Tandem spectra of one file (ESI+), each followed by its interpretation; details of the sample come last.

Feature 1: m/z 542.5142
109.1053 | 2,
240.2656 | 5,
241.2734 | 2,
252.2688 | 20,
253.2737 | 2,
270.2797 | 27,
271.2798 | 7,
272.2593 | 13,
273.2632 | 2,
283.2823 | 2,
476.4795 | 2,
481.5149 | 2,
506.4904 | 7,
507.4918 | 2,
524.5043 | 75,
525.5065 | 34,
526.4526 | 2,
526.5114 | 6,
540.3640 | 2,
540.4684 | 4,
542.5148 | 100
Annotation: The ion is C33H68NO4+. This scan alone may not settle the call. Retention 9.4 min.

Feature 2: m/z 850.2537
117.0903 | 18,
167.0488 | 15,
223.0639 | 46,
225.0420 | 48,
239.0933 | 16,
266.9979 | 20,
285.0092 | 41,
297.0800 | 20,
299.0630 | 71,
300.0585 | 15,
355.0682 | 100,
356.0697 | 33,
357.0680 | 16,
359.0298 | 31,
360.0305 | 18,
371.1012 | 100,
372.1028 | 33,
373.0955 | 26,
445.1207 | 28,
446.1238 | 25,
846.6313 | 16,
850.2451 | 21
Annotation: Reads as siloxane background ion. Estimated probability 0.95. Retention 9.4 min.

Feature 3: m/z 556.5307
95.0823 | 5,
133.0837 | 5,
142.9334 | 4,
233.1037 | 5,
254.2810 | 10,
266.2856 | 12,
282.2835 | 6,
284.2928 | 25 C18H38NO+,
285.2977 | 9,
302.2938 | 4,
337.1026 | 4,
512.1411 | 4,
520.5048 | 14 C34H66NO2+ (loss of 2 H2O),
521.5104 | 9,
538.5197 | 62 C34H68NO3+ (loss of H2O),
539.5204 | 21,
540.5151 | 4,
553.8633 | 5,
554.3705 | 6,
554.4433 | 7,
554.8685 | 6,
556.5298 | 100 precursor
Annotation: Ion C34H70NO4+, likely [M+H]+ of C34H69NO4; structure open. This scan alone may not settle the call. Estimated probability 0.77. Retention 9.5 min.

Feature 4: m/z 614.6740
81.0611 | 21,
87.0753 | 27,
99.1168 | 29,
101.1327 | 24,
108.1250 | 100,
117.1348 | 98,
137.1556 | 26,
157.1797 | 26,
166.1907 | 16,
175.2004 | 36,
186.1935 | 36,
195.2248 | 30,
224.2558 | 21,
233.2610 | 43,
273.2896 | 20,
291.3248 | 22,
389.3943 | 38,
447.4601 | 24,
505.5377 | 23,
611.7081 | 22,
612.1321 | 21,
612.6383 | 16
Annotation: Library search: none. No confident formula. Low-mass fragments fit 101.1327 C7H17+, 99.1168 C7H15+. Retention 9.6 min.

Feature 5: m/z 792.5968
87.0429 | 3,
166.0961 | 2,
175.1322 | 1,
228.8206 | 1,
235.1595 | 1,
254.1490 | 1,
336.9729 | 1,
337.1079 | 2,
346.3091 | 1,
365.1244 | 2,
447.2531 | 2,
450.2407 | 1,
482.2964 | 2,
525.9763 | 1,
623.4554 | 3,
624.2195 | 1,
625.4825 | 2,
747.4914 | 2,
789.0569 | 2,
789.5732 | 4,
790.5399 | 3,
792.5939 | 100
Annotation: The ion is C44H83NNaO9+. Another ion of the same compound would help confirm this. Retention 9.7 min.

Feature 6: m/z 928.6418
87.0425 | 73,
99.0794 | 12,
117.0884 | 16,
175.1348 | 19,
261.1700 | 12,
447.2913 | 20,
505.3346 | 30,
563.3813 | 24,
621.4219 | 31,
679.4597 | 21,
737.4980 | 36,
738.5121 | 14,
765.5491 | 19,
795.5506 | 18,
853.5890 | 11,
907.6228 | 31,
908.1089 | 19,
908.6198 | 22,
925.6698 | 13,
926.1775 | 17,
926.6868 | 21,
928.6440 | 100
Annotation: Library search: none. No confident formula. Retention 9.7 min.

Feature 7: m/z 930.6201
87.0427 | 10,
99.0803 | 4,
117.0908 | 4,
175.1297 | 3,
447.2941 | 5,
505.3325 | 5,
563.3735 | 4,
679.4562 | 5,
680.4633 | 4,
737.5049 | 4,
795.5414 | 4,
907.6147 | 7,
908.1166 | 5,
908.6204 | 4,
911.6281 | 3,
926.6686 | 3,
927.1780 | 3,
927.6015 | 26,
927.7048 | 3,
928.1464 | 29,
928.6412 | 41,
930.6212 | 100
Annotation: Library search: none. No confident formula. Low-mass fragments fit 117.0908 C6H13O2+, 99.0803 C6H11O+. Retention 9.7 min.

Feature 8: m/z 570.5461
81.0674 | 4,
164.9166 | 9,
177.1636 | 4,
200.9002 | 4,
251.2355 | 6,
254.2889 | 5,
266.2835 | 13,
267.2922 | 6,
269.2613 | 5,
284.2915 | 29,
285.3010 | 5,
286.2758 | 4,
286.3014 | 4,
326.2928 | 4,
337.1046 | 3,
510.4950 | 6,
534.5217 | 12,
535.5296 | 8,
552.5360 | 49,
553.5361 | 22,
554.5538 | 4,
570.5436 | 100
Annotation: The ion is C35H72NO4+. This scan alone may not settle the call. Retention 9.7 min.

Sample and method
Sample origin: Homo sapiens
Acquired on: maXis
Preparation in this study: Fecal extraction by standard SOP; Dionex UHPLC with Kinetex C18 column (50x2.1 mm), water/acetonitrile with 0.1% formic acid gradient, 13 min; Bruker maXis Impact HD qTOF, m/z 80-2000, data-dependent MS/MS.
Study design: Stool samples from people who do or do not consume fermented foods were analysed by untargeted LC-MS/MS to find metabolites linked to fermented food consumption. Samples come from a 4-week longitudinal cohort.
Material: feces
Data set: Danone fermentation study
